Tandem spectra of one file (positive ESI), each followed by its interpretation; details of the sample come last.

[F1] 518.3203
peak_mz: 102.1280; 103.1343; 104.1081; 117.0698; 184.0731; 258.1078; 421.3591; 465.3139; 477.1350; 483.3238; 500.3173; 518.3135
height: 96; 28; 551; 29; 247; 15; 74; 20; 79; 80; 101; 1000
Fragments with one fitting formula: 117.0698 C9H9+, 104.1081 C5H14NO+, 102.1280 C6H16N+. Often a marker: 104.1081 (choline); isomers are possible. RT 33 s.

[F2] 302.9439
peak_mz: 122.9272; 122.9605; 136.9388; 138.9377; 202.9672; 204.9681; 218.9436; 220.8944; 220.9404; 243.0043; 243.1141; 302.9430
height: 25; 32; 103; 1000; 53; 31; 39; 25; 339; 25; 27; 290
Likely inorganic or metal-containing ion. RT 24 s.

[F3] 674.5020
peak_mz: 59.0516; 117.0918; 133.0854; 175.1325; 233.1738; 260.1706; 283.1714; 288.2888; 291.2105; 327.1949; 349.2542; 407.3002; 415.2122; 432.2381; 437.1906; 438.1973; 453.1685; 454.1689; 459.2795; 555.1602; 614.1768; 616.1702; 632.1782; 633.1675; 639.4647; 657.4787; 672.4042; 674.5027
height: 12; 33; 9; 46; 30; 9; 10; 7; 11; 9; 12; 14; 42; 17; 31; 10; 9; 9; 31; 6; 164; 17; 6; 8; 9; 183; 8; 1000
Fragments: 657.4787 C33H69O12+, 459.2795 C20H43O11+, 175.1325 C9H19O3+, 117.0918 C6H13O2+. [M+NH4]+ of C33H68O12; best candidate, uncertain: PPG (11), CC(O)COC(C)COC(C)COC(C)COC(C)COC(C)COC(C)COC(C)COC(C)COC(C)COC(C)CO. Class: Organooxygen compounds. RT 43 s.
Structure candidates for C33H68O12 [M+NH4]+, most likely first: PPG (11), CC(O)COC(C)COC(C)COC(C)COC(C)COC(C)COC(C)COC(C)COC(C)COC(C)COC(C)CO (0.53) | not listed (0.47)

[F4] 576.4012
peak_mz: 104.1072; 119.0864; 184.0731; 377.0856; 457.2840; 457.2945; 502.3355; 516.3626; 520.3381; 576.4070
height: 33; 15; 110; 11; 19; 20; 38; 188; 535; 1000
Mass differences fit C4H8 to 520.3381. Fragments with one fitting formula: 104.1072 C5H14NO+. RT 115 s.

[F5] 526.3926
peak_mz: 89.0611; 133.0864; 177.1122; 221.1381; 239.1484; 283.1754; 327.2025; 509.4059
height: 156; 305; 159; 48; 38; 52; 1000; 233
Formula candidates: C26H56NO9+ (score 0.09, explains 71%). RT 120 s.

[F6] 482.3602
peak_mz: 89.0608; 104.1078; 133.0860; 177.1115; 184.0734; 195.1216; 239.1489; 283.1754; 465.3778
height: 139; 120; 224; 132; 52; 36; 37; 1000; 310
Assigned ions: 184.0734 C5H15NO4P+, 104.1078 C5H14NO+. Tentative composition C24H53NO6P+. RT 121 s.

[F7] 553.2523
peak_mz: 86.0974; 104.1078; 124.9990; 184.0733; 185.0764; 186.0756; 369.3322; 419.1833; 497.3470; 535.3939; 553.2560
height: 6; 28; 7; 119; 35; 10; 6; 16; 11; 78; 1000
Fragments with one fitting formula: 104.1078 C5H14NO+, 86.0974 C5H12N+. Often a marker: 104.1078 (choline); isomers are possible. RT 155 s.

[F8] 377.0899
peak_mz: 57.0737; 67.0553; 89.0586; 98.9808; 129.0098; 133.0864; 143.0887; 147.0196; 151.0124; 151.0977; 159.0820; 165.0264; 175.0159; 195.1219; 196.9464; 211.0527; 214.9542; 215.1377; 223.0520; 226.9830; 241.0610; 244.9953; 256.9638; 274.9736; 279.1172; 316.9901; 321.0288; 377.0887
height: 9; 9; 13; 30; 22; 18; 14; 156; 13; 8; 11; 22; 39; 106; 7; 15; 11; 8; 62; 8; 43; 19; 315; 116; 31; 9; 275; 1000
Reads as iron adduct ion (FeC17H23NO5+). RT 129 s.

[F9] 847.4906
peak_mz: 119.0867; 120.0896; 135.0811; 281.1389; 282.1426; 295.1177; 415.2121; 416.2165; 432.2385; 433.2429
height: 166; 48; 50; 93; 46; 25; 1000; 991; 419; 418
Fragments with one fitting formula: 135.0811 C9H11O+, 119.0867 C9H11+. RT 39 s.

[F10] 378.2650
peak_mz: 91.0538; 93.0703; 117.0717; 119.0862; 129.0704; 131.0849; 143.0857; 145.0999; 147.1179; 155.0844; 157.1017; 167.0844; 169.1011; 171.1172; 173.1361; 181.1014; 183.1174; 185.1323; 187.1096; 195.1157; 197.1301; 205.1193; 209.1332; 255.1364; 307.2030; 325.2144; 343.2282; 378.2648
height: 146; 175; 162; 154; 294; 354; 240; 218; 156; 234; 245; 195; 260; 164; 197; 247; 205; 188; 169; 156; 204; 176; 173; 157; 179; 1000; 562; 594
The ion is C22H36NO4+. A better scan would help confirm this. RT 32 s.

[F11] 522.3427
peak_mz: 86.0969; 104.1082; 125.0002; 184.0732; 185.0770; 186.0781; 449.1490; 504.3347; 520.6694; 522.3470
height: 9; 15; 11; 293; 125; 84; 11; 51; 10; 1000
Mass differences fit H2O to 504.3347. Fragments with one fitting formula: 104.1082 C5H14NO+. RT 74 s.

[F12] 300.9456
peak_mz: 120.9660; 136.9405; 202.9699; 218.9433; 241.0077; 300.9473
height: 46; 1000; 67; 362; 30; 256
Likely inorganic or metal-containing ion. RT 24 s.

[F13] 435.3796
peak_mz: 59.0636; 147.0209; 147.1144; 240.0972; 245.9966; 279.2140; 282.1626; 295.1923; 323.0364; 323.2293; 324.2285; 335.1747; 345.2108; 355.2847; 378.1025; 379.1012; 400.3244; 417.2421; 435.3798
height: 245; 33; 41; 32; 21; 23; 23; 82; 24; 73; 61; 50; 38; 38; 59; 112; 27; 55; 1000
The ion is C23H51N2O5+. Another ion of the same compound would help confirm this. RT 134 s.

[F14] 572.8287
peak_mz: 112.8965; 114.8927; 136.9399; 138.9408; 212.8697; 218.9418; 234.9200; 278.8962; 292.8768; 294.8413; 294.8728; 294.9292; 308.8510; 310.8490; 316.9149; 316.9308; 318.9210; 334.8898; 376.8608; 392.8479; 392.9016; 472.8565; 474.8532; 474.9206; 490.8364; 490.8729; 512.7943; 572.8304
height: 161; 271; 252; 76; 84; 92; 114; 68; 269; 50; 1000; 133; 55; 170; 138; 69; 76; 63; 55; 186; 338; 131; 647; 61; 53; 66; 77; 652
Likely inorganic or metal-containing ion. RT 25 s.

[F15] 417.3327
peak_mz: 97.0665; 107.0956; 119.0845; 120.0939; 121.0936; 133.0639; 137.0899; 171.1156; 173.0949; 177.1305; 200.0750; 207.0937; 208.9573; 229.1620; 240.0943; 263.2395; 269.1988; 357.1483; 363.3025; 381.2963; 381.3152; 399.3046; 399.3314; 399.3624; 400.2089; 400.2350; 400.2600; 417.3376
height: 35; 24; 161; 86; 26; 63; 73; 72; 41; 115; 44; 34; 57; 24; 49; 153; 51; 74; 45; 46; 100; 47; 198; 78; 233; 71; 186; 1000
Mass differences fit 3 H2O to 363.3025. RT 73 s.

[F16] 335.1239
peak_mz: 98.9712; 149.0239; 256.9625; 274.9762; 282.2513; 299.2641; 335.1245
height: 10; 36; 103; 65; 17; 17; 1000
Tentative composition C19H20NaO4+. RT 66 s.

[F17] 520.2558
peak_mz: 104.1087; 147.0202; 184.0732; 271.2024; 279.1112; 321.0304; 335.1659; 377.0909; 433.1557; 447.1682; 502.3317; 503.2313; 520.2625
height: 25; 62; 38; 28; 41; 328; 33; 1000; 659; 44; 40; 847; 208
Mass differences fit NH3 to 503.2313. RT 152 s.

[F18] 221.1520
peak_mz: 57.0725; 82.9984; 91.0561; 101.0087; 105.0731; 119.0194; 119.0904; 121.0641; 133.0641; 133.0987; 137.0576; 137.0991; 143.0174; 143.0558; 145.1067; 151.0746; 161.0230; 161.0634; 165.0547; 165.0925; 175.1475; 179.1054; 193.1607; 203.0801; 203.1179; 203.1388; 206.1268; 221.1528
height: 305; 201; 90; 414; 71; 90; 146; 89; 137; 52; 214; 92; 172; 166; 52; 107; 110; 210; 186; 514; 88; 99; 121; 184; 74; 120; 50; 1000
The ion is C14H21O2+. A better scan would help confirm this. Some main peaks are unassigned, so the spectrum may be mixed. RT 55 s.

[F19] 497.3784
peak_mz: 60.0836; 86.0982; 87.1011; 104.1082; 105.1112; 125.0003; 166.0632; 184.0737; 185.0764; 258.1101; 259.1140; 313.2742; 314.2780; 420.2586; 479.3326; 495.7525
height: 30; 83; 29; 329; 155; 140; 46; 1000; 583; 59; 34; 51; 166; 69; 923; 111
Tentative composition C25H55NO6P+. What was isolated is the M+1 isotope of that ion. RT 99 s.

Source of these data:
Sample origin: Rattus norvegicus
Study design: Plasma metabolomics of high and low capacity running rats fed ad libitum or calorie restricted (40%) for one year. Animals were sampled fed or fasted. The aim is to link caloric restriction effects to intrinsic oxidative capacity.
Run details: feeding state: Fed; time: 52 weeks of diet; material: plasma; genotype: low capacity runner; treatment: caloric restriction 40%; method: reversed phase LC-QTOF
Title: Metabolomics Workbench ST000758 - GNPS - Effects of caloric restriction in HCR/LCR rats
